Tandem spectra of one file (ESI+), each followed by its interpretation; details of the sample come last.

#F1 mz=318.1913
mz=95.085 | I=7 | ion=C7H11+ / mz=97.065 | I=42 | ion=C6H9O+ / mz=99.044 | I=100 | ion=C5H7O2+ / mz=101.060 | I=14 | ion=C5H9O2+ / mz=109.064 | I=3 / mz=111.044 | I=2 / mz=111.080 | I=5 | ion=C7H11O+ / mz=113.060 | I=11 | ion=C6H9O2+ / mz=115.075 | I=33 | ion=C6H11O2+ / mz=123.081 | I=7 | ion=C8H11O+ / mz=125.060 | I=3 / mz=127.076 | I=4 | ion=C7H11O2+ / mz=137.096 | I=5 | ion=C9H13O+ / mz=141.091 | I=8 | ion=C8H13O2+ / mz=142.100 | I=3 / mz=143.071 | I=4 / mz=145.049 | I=5 | ion=C6H9O4+ / mz=153.091 | I=3 / mz=157.086 | I=39 | ion=C8H13O3+ / mz=167.107 | I=4 / mz=169.086 | I=4 / mz=179.105 | I=3 / mz=199.133 | I=3 / mz=203.091 | I=3 / mz=214.171 | I=2 / mz=252.773 | I=2 / mz=276.819 | I=4 / mz=300.197 | I=3
Assignment: C15H28NO6+; most likely C15H24O6 as [M+NH4]+. No structure assigned. (p = 0.87). Retention time: 847 s.
Candidates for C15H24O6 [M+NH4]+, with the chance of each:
CC=COC1C(C2COC(C)(C)O2)OC2OC(C)(C)OC21: 0.11
something else: 0.89

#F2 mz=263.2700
mz=123.148 | I=1 / mz=132.103 | I=100 | ion=C6H14NO2+ / mz=146.173 | I=2 / mz=151.005 | I=1 / mz=175.137 | I=1 / mz=203.125 | I=2 / mz=204.996 | I=2 / mz=217.158 | I=2 / mz=221.079 | I=1 / mz=227.194 | I=1 / mz=235.184 | I=2 / mz=245.140 | I=20 / mz=246.177 | I=2
Assignment: Ion formula probably C14H35N2O2+. A better scan would help confirm this. (p = 0.73). Retention time: 849 s.

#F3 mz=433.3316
mz=92.937 | I=3 / mz=98.984 | I=16 / mz=99.044 | I=3 / mz=109.101 | I=5 | ion=C8H13+ / mz=111.116 | I=3 / mz=113.060 | I=6 | ion=C6H9O2+ / mz=123.081 | I=5 | ion=C8H11O+ / mz=133.086 | I=4 / mz=149.023 | I=100 | ion=C8H5O3+ / mz=153.043 | I=3 / mz=169.077 | I=4 / mz=174.078 | I=3 / mz=321.961 | I=3
Assignment: Ion formula probably C27H45O4+. (p = 0.87). Retention time: 851 s.

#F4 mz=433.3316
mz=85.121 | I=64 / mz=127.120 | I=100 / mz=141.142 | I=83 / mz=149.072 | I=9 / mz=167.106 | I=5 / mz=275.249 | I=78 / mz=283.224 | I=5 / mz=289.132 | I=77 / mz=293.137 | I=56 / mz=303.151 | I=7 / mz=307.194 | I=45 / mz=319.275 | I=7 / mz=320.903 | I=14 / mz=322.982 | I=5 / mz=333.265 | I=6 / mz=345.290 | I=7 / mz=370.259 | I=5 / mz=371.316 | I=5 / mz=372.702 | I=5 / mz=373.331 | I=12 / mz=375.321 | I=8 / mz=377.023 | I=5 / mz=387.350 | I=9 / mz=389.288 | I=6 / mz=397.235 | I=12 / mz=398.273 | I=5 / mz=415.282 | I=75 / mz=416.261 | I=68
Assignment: Ion formula probably C27H45O4+. A better scan would help confirm this. Much of the strong signal is not assigned to this ion. Retention time: 851 s.

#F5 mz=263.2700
mz=95.086 | I=1 / mz=104.992 | I=7 / mz=107.085 | I=1 / mz=109.065 | I=1 / mz=109.101 | I=2 / mz=111.044 | I=1 / mz=113.060 | I=1 / mz=121.101 | I=1 / mz=123.081 | I=3 / mz=123.117 | I=1 / mz=132.138 | I=100 | ion=C7H18NO+ / mz=135.117 | I=1 / mz=137.096 | I=2 / mz=146.154 | I=2 / mz=151.111 | I=1 / mz=175.111 | I=1 / mz=203.107 | I=2 / mz=205.084 | I=1 / mz=205.122 | I=1 / mz=217.122 | I=2 / mz=217.159 | I=3 / mz=221.118 | I=1 / mz=227.143 | I=1 / mz=245.118 | I=3 / mz=245.154 | I=5 / mz=245.191 | I=2 / mz=245.226 | I=3
Assignment: Ion formula probably C14H35N2O2+. (p = 0.74). Retention time: 848 s.

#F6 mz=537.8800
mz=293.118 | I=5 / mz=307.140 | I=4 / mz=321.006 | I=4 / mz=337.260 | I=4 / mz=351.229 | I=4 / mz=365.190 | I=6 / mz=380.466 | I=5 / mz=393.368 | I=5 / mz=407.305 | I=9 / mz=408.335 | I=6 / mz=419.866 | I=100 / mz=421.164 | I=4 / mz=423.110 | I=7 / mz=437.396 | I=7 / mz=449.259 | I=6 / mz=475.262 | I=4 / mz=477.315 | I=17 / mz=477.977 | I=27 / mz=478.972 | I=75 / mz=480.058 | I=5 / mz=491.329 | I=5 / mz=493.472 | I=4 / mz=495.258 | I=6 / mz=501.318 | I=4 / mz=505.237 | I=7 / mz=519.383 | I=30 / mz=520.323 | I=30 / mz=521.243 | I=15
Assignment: Likely inorganic or metal-containing ion. A better scan would help confirm this. (p = 0.77). Retention time: 850 s.

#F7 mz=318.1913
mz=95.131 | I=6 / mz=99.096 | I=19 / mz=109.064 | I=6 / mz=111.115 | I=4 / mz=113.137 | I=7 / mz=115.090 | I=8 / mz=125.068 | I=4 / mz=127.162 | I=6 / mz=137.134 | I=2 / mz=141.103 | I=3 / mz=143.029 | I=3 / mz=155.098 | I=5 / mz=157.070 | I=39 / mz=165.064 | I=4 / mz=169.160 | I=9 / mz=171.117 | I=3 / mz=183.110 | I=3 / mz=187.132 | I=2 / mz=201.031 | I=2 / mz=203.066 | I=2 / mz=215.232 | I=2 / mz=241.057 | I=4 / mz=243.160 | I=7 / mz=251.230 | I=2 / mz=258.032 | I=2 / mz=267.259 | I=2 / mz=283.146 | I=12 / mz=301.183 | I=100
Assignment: Ion formula C15H28NO6+; adduct and structure open. A better scan would help confirm this. Much of the strong signal is not assigned to this ion. Retention time: 848 s.

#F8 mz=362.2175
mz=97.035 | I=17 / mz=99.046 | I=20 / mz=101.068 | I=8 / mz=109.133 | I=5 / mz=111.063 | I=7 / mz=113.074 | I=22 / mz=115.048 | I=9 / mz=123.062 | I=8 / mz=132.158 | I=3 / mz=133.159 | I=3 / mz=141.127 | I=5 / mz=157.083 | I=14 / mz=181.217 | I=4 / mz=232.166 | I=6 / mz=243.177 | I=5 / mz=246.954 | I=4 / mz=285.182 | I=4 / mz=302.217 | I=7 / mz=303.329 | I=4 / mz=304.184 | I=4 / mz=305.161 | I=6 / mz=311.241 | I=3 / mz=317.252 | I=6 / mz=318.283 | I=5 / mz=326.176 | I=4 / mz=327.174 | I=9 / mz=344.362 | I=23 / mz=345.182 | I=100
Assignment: Ion formula C17H32NO7+; adduct and structure open. A better scan would help confirm this. Retention time: 846 s.

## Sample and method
MS platform: LTQ Velos ETD
Study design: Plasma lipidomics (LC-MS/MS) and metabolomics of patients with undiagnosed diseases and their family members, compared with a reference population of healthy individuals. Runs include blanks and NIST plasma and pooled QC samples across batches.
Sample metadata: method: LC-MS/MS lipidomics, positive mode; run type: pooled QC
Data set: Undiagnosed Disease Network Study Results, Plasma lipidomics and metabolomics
